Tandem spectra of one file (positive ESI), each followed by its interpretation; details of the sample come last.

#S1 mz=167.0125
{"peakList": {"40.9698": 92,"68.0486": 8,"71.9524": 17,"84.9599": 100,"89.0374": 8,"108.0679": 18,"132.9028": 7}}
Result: Reads as inorganic or metal-containing ion. (p = 0.80). tR 255 s.

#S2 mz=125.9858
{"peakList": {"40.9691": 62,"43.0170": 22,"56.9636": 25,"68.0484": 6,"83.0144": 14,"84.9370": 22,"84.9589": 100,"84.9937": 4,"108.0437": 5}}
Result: Likely calcium adduct ion: CaC3H4NO2+. (p = 0.72). tR 279 s.

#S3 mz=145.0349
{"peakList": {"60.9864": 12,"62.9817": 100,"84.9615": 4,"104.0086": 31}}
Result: Reads as inorganic or metal-containing ion. A better scan would help confirm this. (p = 0.78). tR 282 s.

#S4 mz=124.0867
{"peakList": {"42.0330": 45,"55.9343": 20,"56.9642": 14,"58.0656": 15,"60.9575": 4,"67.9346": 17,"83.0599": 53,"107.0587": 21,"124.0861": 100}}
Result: Ion formula C6H10N3+; adduct and structure open. A better scan would help confirm this. (p = 0.96). tR 305 s.
Annotated peaks: 42.0330 C2H4N+ (loss of C4H6N2); 58.0656 C3H8N+ (loss of C3H2N2); 83.0599 C4H7N2+ (loss of C2H3N); 124.0861 C6H10N3+ (precursor)

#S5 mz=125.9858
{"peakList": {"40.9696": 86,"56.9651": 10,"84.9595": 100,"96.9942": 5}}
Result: Reads as inorganic or metal-containing ion. (p = 0.80). tR 319 s.

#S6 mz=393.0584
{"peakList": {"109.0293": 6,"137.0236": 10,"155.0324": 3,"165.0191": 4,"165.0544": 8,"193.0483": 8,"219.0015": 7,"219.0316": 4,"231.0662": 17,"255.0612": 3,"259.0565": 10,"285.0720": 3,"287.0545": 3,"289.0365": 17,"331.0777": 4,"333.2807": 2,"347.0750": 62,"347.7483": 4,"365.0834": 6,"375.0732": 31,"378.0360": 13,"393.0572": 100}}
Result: Ion formula probably C19H14NaO8+. A better scan would help confirm this. tR 356 s.

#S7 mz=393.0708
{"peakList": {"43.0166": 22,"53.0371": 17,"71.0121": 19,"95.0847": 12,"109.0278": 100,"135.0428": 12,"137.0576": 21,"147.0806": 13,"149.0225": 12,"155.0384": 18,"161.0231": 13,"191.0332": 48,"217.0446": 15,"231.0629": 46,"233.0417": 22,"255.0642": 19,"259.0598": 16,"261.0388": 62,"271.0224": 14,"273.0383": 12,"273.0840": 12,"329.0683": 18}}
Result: Small ions: 95.0847 C7H11+, 71.0121 C3H3O2+. Candidate ion formulas, none certain: C12H17N4O9S+, score 0.35. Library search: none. tR 359 s.

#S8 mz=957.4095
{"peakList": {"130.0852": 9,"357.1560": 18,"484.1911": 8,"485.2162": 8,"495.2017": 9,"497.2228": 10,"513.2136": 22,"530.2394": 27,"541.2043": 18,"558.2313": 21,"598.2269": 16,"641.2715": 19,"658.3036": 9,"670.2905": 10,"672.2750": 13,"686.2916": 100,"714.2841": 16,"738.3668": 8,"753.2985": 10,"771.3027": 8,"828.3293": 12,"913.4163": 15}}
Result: Precursor loses CO2 to 913.4163. Formula: undetermined. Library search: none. tR 360 s.

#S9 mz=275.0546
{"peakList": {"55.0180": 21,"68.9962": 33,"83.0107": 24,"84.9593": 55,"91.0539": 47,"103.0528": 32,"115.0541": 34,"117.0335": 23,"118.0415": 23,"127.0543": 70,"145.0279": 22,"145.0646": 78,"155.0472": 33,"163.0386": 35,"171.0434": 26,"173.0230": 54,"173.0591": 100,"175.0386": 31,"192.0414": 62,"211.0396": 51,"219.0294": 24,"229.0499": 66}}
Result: Tentatively Parasperone A, O=c1cc(CO)oc2cc3cc(O)cc(O)c3c(O)c12 (C14H10O6, [M+H]+). (p = 0.67). tR 373 s.
Candidates for C14H10O6 [M+H]+, with the chance of each: Parasperone A, O=c1cc(CO)oc2cc3cc(O)cc(O)c3c(O)c12 (67%); O=C1OC(c2oc(CO)cc(=O)c2O)c2ccccc21 (3%); none of these (30%)
Annotated peaks: 55.0180 C3H3O+; 68.9962 C3HO2+; 91.0539 C7H7+; 115.0541 C9H7+; 117.0335 C8H5O+; 118.0415 C8H6O+•; 127.0543 C10H7+; 145.0279 C9H5O2+; 145.0646 C10H9O+; 163.0386 C9H7O3+; 171.0434 C11H7O2+; 173.0591 C11H9O2+; 175.0386 C10H7O3+; 192.0414 C10H8O4+•; 219.0294 C11H7O5+ (loss of C3H4O); 229.0499 C13H9O4+ (loss of CH2O2)

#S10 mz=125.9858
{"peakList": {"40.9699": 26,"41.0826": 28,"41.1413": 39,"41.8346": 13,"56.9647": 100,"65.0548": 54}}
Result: Reads as inorganic or metal-containing ion. A better scan would help confirm this. (p = 0.77). tR 380 s.

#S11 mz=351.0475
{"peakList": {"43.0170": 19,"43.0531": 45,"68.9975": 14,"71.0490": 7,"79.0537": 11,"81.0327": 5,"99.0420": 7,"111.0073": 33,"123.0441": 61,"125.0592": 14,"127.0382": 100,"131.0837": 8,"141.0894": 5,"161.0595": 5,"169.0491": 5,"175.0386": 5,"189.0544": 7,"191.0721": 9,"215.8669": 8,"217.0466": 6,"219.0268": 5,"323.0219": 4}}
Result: Ion formula probably C17H12NaO7+. A better scan would help confirm this. (p = 0.69). tR 388 s.
Annotated peaks: 43.0170 C2H3O+; 68.9975 C3HO2+; 79.0537 C6H7+; 81.0327 C5H5O+; 111.0073 C5H3O3+; 123.0441 C7H7O2+; 127.0382 C6H7O3+; 161.0595 C10H9O2+; 175.0386 C10H7O3+; 189.0544 C11H9O3+; 219.0268 C9H8NaO5+

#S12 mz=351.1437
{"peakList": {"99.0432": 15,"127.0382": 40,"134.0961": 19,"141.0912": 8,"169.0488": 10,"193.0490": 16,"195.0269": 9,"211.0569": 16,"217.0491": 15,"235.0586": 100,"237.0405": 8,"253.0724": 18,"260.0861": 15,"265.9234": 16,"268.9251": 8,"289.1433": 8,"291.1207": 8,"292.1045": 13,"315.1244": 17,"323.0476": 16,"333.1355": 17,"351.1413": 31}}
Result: Ion formula probably C18H23O7+. (p = 0.56). tR 389 s.
Candidates for C18H22O7 [M+H]+, with the chance of each: CC1CC=CC(O)C(O)CCC2OC2c2cc(O)cc(O)c2C(=O)O1 (7%); CC1CC=CC(O)C(O)CCC(=O)Cc2cc(O)cc(O)c2C(=O)O1 (4%); none of these (89%)
Annotated peaks: 99.0432 C5H7O2+; 127.0382 C6H7O3+; 141.0912 C8H13O2+; 169.0488 C8H9O4+; 193.0490 C10H9O4+; 217.0491 C12H9O4+; 235.0586 C12H11O5+; 289.1433 C17H21O4+ (loss of CH2O3); 291.1207 C16H19O5+ (loss of C2H4O2); 351.1413 C18H23O7+ (precursor)

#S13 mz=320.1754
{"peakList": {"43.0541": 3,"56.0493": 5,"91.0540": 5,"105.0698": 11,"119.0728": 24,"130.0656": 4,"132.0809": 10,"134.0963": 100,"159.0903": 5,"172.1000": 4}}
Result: Ion formula probably C20H22N3O+. (p = 0.65). tR 391 s.
Candidates for C20H21N3O [M+H]+, with the chance of each: CNC(Cc1ccccc1)C(=O)NC=Cc1c[nH]c2ccccc12 (in silico) (13%); none of these (87%)
Annotated peaks: 56.0493 C3H6N+; 91.0540 C7H7+; 105.0698 C8H9+; 119.0728 C8H9N+•; 130.0656 C9H8N+; 132.0809 C9H10N+; 134.0963 C9H12N+; 159.0903 C10H11N2+

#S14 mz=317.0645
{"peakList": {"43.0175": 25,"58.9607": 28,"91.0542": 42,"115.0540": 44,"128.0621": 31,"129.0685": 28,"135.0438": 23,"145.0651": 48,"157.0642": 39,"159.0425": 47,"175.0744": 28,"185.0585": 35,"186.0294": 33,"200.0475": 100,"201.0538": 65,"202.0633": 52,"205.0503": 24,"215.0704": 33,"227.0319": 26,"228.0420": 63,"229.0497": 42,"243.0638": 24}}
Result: Ion formula C16H13O7+; adduct and structure open. (p = 0.98). tR 396 s.
Annotated peaks: 43.0175 C2H3O+; 91.0542 C7H7+; 115.0540 C9H7+; 128.0621 C10H8+•; 135.0438 C8H7O2+; 145.0651 C10H9O+; 157.0642 C11H9O+; 185.0585 C12H9O2+; 201.0538 C12H9O3+; 215.0704 C13H11O3+; 228.0420 C13H8O4+•; 229.0497 C13H9O4+ (loss of C3H4O3); 243.0638 C14H11O4+ (loss of C2H2O3)

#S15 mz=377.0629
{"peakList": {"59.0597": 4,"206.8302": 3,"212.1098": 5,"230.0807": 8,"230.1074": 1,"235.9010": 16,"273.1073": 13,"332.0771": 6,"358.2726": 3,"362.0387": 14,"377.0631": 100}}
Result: Ion formula probably C19H14NaO7+. A better scan would help confirm this. tR 406 s.

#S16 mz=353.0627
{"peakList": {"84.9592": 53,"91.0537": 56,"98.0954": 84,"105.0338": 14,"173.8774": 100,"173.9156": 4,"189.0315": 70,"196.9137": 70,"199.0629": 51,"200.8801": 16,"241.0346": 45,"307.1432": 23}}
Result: Ion formula probably C17H14NaO7+. A better scan would help confirm this. Some main peaks are unassigned, so the spectrum may be mixed. tR 409 s.

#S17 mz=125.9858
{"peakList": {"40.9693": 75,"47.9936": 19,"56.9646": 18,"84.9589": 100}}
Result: Reads as inorganic or metal-containing ion. (p = 0.80). tR 414 s.

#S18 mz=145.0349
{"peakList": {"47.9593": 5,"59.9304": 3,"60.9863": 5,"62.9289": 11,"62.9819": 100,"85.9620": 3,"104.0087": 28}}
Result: Reads as inorganic or metal-containing ion. A better scan would help confirm this. (p = 0.78). tR 416 s.

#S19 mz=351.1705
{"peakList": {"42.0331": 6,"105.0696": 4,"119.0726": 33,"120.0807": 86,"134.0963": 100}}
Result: Candidate ion formulas, none certain: C21H23N2O3+, score 0.69. The first would be C21H22N2O3 as [M+H]+. Under C21H23N2O3+: fragment formulas: 134.0963 C9H12N+, 120.0807 C8H10N+, 105.0696 C8H9+, 42.0331 C2H4N+. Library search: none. tR 425 s.

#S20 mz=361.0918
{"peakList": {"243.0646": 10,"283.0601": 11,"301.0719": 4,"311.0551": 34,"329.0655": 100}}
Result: Ion C18H17O8+, likely [M+H]+ of C18H16O8; structure open. (p = 0.90). tR 448 s.
Annotated peaks: 243.0646 C14H11O4+; 283.0601 C16H11O5+ (loss of C2H6O3); 311.0551 C17H11O6+ (loss of CH6O2); 329.0655 C17H13O7+ (loss of CH4O)

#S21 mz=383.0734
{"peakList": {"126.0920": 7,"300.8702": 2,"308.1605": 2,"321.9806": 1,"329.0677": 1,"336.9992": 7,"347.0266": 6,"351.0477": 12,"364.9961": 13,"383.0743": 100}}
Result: Ion formula probably C18H16NaO8+. tR 449 s.

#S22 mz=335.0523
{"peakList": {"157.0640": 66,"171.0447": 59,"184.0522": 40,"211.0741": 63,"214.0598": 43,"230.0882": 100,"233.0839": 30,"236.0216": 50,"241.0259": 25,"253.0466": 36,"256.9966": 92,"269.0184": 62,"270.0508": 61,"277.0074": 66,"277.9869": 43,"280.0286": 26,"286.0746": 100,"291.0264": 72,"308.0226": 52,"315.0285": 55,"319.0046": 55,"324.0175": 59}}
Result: Ion formula probably C17H12NaO6+. tR 460 s.

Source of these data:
Species: Aspergillus section Flavi
Acquired on: Agilent Quadrupole Time-of-Flight LC/MS
Extract: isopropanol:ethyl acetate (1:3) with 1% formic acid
Material: agar culture plugs
Medium: Czapek yeast agar (CYA)
Time: 7 days
Data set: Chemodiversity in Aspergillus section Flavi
